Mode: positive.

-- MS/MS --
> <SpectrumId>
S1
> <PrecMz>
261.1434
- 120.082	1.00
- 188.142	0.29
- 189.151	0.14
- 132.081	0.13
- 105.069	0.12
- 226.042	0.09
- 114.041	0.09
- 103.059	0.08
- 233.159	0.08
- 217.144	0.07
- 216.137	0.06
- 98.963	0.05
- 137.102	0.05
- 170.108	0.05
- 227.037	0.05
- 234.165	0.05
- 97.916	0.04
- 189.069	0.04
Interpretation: Candidate ion formulas, none certain: C11H21N2O5+, score 0.18. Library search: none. Retention time: 9.4 min.

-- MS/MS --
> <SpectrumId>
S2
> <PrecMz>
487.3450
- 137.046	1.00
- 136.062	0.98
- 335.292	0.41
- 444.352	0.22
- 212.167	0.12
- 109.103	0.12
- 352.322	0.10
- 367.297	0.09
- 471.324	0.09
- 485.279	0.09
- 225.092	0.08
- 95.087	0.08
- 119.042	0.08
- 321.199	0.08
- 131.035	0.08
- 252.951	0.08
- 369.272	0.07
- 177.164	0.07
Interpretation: Small ions: 109.103 C8H13+, 95.087 C7H11+. No formula scored well. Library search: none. Retention time: 10.7 min.

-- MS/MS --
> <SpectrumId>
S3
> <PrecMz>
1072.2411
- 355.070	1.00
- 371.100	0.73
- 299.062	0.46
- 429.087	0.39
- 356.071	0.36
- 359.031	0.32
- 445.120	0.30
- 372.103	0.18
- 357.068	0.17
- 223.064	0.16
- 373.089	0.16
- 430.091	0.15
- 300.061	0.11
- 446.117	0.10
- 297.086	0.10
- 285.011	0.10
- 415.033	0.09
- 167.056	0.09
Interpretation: Reads as siloxane background ion. (p = 0.95). Retention time: 11.8 min.

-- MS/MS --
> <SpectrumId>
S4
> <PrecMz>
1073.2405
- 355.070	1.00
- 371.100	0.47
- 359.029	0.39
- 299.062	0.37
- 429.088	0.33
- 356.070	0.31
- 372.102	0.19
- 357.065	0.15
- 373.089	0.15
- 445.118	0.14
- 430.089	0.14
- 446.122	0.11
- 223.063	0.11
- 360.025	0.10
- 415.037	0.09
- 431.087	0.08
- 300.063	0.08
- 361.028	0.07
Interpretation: Reads as siloxane background ion. (p = 0.95). Retention time: 11.8 min.

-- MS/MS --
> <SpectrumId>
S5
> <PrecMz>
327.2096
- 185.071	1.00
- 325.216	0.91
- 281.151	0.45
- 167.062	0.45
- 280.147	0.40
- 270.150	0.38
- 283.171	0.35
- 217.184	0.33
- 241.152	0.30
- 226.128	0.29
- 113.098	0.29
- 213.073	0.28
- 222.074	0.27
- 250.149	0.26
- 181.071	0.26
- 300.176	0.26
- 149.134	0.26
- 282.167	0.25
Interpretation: Small ions: 149.134 C11H17+, 113.098 C7H13O+. No formula scored well. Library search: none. Retention time: 11.8 min.

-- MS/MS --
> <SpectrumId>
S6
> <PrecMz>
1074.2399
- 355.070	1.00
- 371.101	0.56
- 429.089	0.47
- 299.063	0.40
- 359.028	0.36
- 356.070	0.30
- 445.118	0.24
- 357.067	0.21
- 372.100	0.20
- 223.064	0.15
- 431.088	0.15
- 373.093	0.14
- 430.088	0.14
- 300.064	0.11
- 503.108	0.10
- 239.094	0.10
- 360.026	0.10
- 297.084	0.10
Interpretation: Reads as siloxane background ion. (p = 0.95). Retention time: 12.0 min.

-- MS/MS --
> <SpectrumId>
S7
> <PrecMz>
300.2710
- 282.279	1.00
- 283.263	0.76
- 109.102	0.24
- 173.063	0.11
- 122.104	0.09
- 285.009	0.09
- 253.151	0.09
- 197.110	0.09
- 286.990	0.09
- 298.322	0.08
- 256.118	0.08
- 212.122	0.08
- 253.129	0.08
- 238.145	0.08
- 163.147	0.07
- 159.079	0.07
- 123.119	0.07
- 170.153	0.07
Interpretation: Small ions: 109.102 C8H13+. No formula scored well. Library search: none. Retention time: 12.2 min.

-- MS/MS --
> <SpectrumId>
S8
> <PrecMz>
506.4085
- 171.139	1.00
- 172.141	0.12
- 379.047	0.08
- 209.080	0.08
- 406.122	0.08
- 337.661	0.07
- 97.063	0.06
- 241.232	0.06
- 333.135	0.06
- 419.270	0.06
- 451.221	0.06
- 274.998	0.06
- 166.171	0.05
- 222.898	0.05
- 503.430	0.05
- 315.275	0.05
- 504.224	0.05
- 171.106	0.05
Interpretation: Candidate ion formulas, none certain: C27H56NO7+, score 0.09. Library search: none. Retention time: 13.6 min.

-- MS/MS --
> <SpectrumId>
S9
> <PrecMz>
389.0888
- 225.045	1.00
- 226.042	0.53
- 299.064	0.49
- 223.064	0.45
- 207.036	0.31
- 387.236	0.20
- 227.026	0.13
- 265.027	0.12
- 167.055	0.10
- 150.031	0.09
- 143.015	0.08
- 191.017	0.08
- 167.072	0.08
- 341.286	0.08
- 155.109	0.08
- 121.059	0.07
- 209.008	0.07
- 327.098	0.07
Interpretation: Reads as siloxane background ion. A better scan would help confirm this. (p = 0.83). Retention time: 19.4 min.

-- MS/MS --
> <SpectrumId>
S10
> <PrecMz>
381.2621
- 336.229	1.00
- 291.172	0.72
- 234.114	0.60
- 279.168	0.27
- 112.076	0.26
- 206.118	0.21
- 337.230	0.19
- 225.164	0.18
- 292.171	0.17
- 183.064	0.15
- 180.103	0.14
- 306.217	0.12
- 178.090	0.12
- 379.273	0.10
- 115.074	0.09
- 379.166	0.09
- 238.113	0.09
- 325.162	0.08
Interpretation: No formula scored well. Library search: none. Retention time: 19.7 min.

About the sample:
Species named by the depositors: Colostethus panamansis
Instrument: maXis
Study design: Bacterial isolates cultured from the skin of Panamanian rocket frogs were extracted and profiled by LC-MS/MS to map metabolites onto a 3D frog model. Isolates come from dorsal and ventral body regions of four frogs. Controls include an R2A medium blank and pure compounds.
Setting: ventral skin
Medium: R2A broth
Extract: ethyl acetate
Study: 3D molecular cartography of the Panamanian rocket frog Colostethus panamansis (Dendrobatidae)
